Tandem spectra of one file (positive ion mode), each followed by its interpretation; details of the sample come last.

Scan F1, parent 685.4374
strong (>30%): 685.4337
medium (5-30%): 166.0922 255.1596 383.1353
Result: Ion formula probably C42H63NaO4P+. Another ion of the same compound would help confirm this. Retention time: 11.9 min.

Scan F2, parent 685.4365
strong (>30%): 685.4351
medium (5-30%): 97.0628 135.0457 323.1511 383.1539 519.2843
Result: Composition C42H63NaO4P+; not identified further. Another ion of the same compound would help confirm this. Retention time: 12.0 min.

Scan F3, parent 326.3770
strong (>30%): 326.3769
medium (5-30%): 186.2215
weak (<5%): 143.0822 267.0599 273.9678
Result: Tentatively Didecyl-dimethylammonium, CCCCCCCCCC[N+](C)(C)CCCCCCCCCC or a related isomer (C22H48N, [M]+). Likely class: Organonitrogen compounds. Retention time: 12.0 min.
Candidates for C22H48N [M]+, with the chance of each: Didecyl-dimethylammonium, CCCCCCCCCC[N+](C)(C)CCCCCCCCCC, p=0.68 | other, p=0.32
Peaks: 326.3769 C22H48N+ (precursor) | 186.2215 C12H28N+

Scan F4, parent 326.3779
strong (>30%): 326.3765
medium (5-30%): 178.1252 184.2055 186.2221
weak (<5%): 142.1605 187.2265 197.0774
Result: Tentatively Didecyl-dimethylammonium, CCCCCCCCCC[N+](C)(C)CCCCCCCCCC or a related isomer (C22H48N, [M]+). Likely class: Organonitrogen compounds. Retention time: 12.1 min.
Candidates for C22H48N [M]+, with the chance of each: Didecyl-dimethylammonium, CCCCCCCCCC[N+](C)(C)CCCCCCCCCC, p=0.62 | tributyl(decyl)azanium, CCCCCCCCCC[N+](CCCC)(CCCC)CCCC, p=0.07 | butyl-heptyl-hexyl-pentylazanium, CCCCCCC[N+](CCCC)(CCCCC)CCCCCC, p=0.03 | other, p=0.28
Peaks: 326.3765 C22H48N+ (precursor) | 186.2221 C12H28N+ | 184.2055 C12H26N+

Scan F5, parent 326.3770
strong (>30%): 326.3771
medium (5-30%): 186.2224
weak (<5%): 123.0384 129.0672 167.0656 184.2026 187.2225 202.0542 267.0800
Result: Tentatively Didecyl-dimethylammonium, CCCCCCCCCC[N+](C)(C)CCCCCCCCCC or a related isomer (C22H48N, [M]+). Likely class: Organonitrogen compounds. This scan alone may not settle the call. Retention time: 12.3 min.
Candidates for C22H48N [M]+, with the chance of each: Didecyl-dimethylammonium, CCCCCCCCCC[N+](C)(C)CCCCCCCCCC, p=0.58 | decyl-dimethyl-(8-methylnonyl)azanium, CCCCCCCCCC[N+](C)(C)CCCCCCCC(C)C, p=0.04 | other, p=0.38
Peaks: 326.3771 C22H48N+ (precursor) | 186.2224 C12H28N+

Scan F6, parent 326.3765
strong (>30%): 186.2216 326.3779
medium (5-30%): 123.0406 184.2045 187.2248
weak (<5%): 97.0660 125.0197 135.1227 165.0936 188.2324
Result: Tentatively Didecyl-dimethylammonium, CCCCCCCCCC[N+](C)(C)CCCCCCCCCC or a related isomer (C22H48N, [M]+). This scan alone may not settle the call. Retention time: 12.4 min.
Candidates for C22H48N [M]+, with the chance of each: Didecyl-dimethylammonium, CCCCCCCCCC[N+](C)(C)CCCCCCCCCC, p=0.53 | decyl-dimethyl-(8-methylnonyl)azanium, CCCCCCCCCC[N+](C)(C)CCCCCCCC(C)C, p=0.04 | other, p=0.43
Peaks: 326.3779 C22H48N+ (precursor) | 186.2216 C12H28N+

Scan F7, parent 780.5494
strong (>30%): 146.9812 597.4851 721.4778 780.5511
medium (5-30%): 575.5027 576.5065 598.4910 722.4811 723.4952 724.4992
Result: Likely formula C42H80NO8P ([M+Na]+, ion C42H80NNaO8P+). Likely class: Glycerophospholipids. Retention time: 12.5 min.
Peaks: 780.5511 C42H80NNaO8P+ (precursor) | 723.4952 C39H73NaO8P+ | 721.4778 C39H71NaO8P+ | 146.9812 C2H5NaO4P+

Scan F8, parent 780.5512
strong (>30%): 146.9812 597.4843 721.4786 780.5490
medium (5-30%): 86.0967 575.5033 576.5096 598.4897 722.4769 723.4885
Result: Likely formula C42H80NO8P ([M+Na]+, ion C42H80NNaO8P+). Likely class: Glycerophospholipids. Retention time: 12.5 min.
Peaks: 780.5490 C42H80NNaO8P+ (precursor) | 722.4769 C38H70NNaO8P+ | 721.4786 C39H71NaO8P+ | 146.9812 C2H5NaO4P+ | 86.0967 C5H12N+

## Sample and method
Instrument: impact
Study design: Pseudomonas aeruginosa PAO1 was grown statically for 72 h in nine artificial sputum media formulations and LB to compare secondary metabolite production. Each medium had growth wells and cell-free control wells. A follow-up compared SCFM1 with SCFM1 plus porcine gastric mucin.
Run details: medium: Soothill artificial sputum medium; time: 72 h; setting: static 24-well plate, 37 C; run type: medium control
Project: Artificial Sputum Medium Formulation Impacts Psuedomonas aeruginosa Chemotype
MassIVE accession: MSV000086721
